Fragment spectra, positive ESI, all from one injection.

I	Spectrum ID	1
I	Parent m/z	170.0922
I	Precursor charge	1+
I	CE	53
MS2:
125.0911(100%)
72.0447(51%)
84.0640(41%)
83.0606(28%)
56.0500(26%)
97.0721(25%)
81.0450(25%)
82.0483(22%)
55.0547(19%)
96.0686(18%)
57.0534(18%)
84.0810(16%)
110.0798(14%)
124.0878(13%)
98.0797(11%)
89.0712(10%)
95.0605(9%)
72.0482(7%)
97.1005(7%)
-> Ion C7H12N3O2+, likely [M+H]+ of C7H11N3O2; structure open. Much of the strong signal is not assigned to this ion. RT 15.8 min.

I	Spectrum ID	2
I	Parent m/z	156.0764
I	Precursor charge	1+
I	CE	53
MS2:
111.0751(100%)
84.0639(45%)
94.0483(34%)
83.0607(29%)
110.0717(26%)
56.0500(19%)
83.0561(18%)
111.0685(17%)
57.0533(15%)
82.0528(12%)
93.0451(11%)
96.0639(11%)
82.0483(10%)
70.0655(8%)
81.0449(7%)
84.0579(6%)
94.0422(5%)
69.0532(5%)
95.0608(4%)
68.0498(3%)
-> The ion is C6H10N3O2+. Much of the strong signal is not assigned to this ion. RT 16.0 min.

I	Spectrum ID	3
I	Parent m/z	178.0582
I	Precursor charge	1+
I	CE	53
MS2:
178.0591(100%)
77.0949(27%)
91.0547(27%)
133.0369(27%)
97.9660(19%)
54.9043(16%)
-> The ion is C6H9N3NaO2+. This ion alone may not settle the call. RT 16.0 min.

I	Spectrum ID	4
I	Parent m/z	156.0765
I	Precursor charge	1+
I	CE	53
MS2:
110.0715(100%) (C5H8N3+ histidine immonium)
83.0606(46%) (C4H7N2+ (*Cc1c[nH]cn1))
112.0784(25%)
56.0500(23%) (C3H6N+)
93.0452(22%) (C5H5N2+ loss of CH5NO2)
82.0528(22%)
111.0751(14%)
84.0639(12%)
81.0451(11%) (C4H5N2+ (*Cc1c[nH]cn1))
85.0672(11%)
57.0533(8%)
95.0518(8%)
112.0718(8%)
95.0609(7%) (C5H7N2+ loss of CH3NO2)
94.0484(7%)
84.0591(6%)
68.0496(6%) (C4H6N+ loss of C2H4N2O2)
85.0611(5%)
96.0639(4%)
-> [M+H]+ of C6H9N3O2, probably histidine, NC(Cc1c[nH]cn1)C(=O)O. RT 16.1 min.
Structure candidates for C6H9N3O2 [M+H]+, most likely first: histidine, NC(Cc1c[nH]cn1)C(=O)O: 90%; none of these: 10%

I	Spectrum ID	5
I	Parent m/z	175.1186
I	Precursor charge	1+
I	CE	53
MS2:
70.0654(100%) (C4H8N+)
84.0810(42%) (C5H10N+ loss of CH5N3O2)
60.0561(16%)
175.1196(13%) (C6H15N4O2+ precursor)
116.0709(10%) (C5H10NO2+ (*CCCC(N)C(=O)O))
130.0867(8%)
67.0543(5%)
130.0978(4%) (C5H12N3O+ loss of CH3NO)
71.0493(4%)
56.0498(4%)
91.9511(2%)
68.9647(2%)
-> [M+H]+ of C6H14N4O2, probably Arginine, NC(N)=NCCCC(N)C(=O)O. RT 16.3 min.
Structure candidates for C6H14N4O2 [M+H]+, most likely first: Arginine, NC(N)=NCCCC(N)C(=O)O: 81%; none of these: 19%

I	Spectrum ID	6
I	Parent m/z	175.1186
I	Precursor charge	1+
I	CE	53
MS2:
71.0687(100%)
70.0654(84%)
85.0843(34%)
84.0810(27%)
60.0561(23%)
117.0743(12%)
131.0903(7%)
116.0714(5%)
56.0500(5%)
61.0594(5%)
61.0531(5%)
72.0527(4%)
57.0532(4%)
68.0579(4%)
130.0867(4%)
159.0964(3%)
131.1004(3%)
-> The ion is C6H15N4O2+. Much of the strong signal is not assigned to this ion. RT 16.4 min.

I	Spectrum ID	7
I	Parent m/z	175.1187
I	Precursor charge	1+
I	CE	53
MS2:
70.0654(100%) (C4H8N+)
71.0687(38%)
60.0561(18%)
72.0720(14%)
84.0811(7%) (C5H10N+ loss of CH5N3O2)
118.0754(6%)
102.0917(4%)
160.0986(3%)
60.0812(3%)
56.0500(3%)
72.0658(3%)
86.0878(3%)
58.0656(3%)
117.0743(3%)
132.1022(3%)
72.0811(3%)
132.0915(2%)
85.0840(2%)
-> [M+H]+ of C6H14N4O2; best candidate, uncertain: Arginine, NC(N)=NCCCC(N)C(=O)O. RT 16.4 min.
Structure candidates for C6H14N4O2 [M+H]+, most likely first: Arginine, NC(N)=NCCCC(N)C(=O)O: 55%; none of these: 45%

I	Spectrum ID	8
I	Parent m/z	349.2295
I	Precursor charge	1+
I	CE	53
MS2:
70.0654(100%) (C4H8N+)
215.2629(26%)
60.0560(26%)
71.0687(26%)
-> [2M+H]+ of C6H14N4O2, probably Arginine, NC(N)=NCCCC(N)C(=O)O. This ion alone may not settle the call. RT 16.5 min.

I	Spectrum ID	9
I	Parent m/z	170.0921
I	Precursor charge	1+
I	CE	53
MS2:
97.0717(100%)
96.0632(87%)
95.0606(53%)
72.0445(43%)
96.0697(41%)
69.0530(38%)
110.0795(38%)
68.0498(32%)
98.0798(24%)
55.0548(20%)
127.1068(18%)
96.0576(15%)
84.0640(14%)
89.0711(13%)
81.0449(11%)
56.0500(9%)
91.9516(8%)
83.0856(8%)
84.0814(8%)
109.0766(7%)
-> Ion C7H12N3O2+, likely [M+H]+ of C7H11N3O2; structure open. Much of the strong signal is not assigned to this ion. RT 16.5 min.

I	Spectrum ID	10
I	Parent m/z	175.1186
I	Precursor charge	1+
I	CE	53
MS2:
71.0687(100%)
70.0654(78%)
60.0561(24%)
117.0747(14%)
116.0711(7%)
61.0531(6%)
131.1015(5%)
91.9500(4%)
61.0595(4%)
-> The ion is C6H15N4O2+. Much of the strong signal is not assigned to this ion. RT 16.8 min.

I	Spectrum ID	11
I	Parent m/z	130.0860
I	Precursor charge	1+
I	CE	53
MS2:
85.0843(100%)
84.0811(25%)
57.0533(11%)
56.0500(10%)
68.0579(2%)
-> Ion C6H12NO2+, likely [M+H]+ of C6H11NO2; structure open. Much of the strong signal is not assigned to this ion. RT 16.8 min.

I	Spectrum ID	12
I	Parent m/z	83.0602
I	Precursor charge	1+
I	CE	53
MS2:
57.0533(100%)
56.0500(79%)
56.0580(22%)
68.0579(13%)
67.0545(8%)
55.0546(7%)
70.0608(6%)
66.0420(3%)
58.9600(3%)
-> The ion is C4H7N2+. May be an in-source fragment. Much of the strong signal is not assigned to this ion. RT 16.9 min.

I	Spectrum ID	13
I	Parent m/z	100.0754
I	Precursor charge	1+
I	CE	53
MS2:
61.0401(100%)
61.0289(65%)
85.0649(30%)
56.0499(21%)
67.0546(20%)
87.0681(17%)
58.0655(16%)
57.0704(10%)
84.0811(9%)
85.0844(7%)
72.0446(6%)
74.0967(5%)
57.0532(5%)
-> The ion is C5H10NO+. Much of the strong signal is not assigned to this ion. RT 16.9 min.

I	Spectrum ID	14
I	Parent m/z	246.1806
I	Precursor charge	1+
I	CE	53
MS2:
58.0656(100%) (C3H8N+)
100.0760(45%) (C5H10NO+)
117.1028(40%) (C5H13N2O+)
101.0793(38%)
59.0689(37%)
118.1060(26%)
59.0734(24%)
84.0811(17%) (C5H10N+)
56.0500(17%) (C3H6N+)
60.0813(10%) (C3H10N+)
91.9510(9%)
85.0524(9%)
67.0543(7%) (C5H7+)
85.0846(7%)
60.0768(5%)
130.9846(5%)
61.0841(5%)
76.9250(5%)
53.9916(5%)
68.8783(5%)
-> Best ion formula, uncertain: C11H24N3O3+. RT 17.0 min.
Structure candidates for C11H24N3O3 [M]+, most likely first: C[N+](C)(C)CC(=O)NCCCCC(N)C(=O)O: 41%; C[N+](C)(C)CC(=O)NC(CCCCN)C(=O)O (in silico): 5%; none of these: 54%

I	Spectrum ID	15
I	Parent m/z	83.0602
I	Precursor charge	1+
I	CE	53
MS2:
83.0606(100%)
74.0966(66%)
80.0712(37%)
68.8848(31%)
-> Best ion formula, uncertain: C4H7N2+. May be an in-source fragment. Much of the strong signal is not assigned to this ion. RT 17.1 min.

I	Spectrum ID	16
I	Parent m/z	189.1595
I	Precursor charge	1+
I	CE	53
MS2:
85.0843(100%)
84.0811(88%) (C5H10N+)
60.0812(26%) (C3H10N+)
131.0903(18%)
56.0499(17%) (C3H6N+)
67.0546(12%) (C5H7+)
61.0845(10%)
130.0867(10%) (C6H12NO2+ loss of C3H9N)
68.0579(10%)
57.0533(6%)
58.0658(5%) (C3H8N+)
-> The ion is C9H21N2O2+. Class: Carboxylic acids and derivatives. RT 17.2 min.

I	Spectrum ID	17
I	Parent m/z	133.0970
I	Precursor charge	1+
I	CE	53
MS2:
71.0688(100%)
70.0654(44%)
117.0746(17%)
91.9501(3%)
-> Ion C5H13N2O2+, likely [M+H]+ of C5H12N2O2; structure open. Much of the strong signal is not assigned to this ion. RT 17.2 min.

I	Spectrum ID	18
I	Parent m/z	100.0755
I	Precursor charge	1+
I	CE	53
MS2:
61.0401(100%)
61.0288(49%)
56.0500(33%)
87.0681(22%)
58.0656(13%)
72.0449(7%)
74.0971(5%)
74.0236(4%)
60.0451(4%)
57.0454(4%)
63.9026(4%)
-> The ion is C5H10NO+. Much of the strong signal is not assigned to this ion. RT 17.2 min.

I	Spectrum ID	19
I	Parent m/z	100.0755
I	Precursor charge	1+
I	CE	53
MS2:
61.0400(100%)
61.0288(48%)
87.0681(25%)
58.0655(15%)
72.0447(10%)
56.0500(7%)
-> The ion is C5H10NO+. Much of the strong signal is not assigned to this ion. RT 17.6 min.

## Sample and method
Source: Rattus norvegicus
Mass spectrometer: Thermo Q Exactive Orbitrap
Sample metadata: treatment: fluoxetine; time: 3 weeks treatment; dose: 15 mg/kg/day; material: serum; health: chronic social isolation (depression model); chromatography: HILIC; SeQuant ZIC-HILIC (150 x 2.1mm,5um)
Data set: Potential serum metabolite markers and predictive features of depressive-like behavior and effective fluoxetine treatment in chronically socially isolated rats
